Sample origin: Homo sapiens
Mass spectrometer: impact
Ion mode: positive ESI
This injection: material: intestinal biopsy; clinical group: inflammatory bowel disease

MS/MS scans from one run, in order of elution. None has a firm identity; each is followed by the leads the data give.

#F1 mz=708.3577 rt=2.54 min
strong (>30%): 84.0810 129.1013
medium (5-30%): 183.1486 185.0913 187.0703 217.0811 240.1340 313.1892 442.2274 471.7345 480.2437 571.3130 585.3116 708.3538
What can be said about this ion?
By mass alone: 84.0810 C5H10N+. Possible markers: 84.0810 (lysine or pipecolate immonium).

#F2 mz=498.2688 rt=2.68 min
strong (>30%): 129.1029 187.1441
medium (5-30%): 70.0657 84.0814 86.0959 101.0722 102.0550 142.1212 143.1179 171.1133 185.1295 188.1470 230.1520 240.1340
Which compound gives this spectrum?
By mass alone: 143.1179 C7H15N2O+, 102.0550 C4H8NO2+, 86.0959 C5H12N+, 70.0657 C4H8N+. Possible markers: 86.0959 (leucine or isoleucine immonium), 70.0657 (proline immonium).

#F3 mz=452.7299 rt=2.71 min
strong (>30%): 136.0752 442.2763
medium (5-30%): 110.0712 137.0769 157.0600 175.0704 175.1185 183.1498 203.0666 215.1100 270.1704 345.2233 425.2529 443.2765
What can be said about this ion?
By mass alone: 136.0752 C8H10NO+, 110.0712 C5H8N3+. Possible markers: 136.0752 (tyrosine immonium).

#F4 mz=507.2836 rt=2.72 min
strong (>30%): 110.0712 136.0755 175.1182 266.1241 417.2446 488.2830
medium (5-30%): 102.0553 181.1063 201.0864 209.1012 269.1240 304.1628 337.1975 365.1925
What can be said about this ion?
By mass alone: 136.0755 C8H10NO+, 110.0712 C5H8N3+, 102.0553 C4H8NO2+. Possible markers: 136.0755 (tyrosine immonium), 110.0712 (histidine immonium).

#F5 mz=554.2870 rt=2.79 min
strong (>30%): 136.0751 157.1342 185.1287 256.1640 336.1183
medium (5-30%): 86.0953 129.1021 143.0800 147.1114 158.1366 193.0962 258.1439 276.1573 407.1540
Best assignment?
By mass alone: 129.1021 C6H13N2O+.

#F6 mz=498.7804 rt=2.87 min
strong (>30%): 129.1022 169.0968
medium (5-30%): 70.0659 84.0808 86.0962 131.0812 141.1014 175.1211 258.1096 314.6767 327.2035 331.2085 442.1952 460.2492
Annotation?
By mass alone: 169.0968 C8H13N2O2+, 131.0812 C5H11N2O2+, 129.1022 C6H13N2O+, 86.0962 C5H12N+, 84.0808 C5H10N+. Possible markers: 86.0962 (leucine or isoleucine immonium), 84.0808 (lysine or pipecolate immonium).

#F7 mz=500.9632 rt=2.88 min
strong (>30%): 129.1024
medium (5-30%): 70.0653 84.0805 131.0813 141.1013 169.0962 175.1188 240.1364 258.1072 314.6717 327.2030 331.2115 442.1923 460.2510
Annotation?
By mass alone: 131.0813 C5H11N2O2+, 129.1024 C6H13N2O+, 84.0805 C5H10N+, 70.0653 C4H8N+. Possible markers: 84.0805 (lysine or pipecolate immonium), 70.0653 (proline immonium).

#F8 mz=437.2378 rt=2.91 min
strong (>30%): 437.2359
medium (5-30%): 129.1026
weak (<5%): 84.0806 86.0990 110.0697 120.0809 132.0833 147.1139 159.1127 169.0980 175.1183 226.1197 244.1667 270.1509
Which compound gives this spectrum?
By mass alone: 159.1127 C7H15N2O2+, 129.1026 C6H13N2O+, 120.0809 C8H10N+, 84.0806 C5H10N+. Possible markers: 120.0809 (phenylalanine immonium), 84.0806 (lysine or pipecolate immonium).
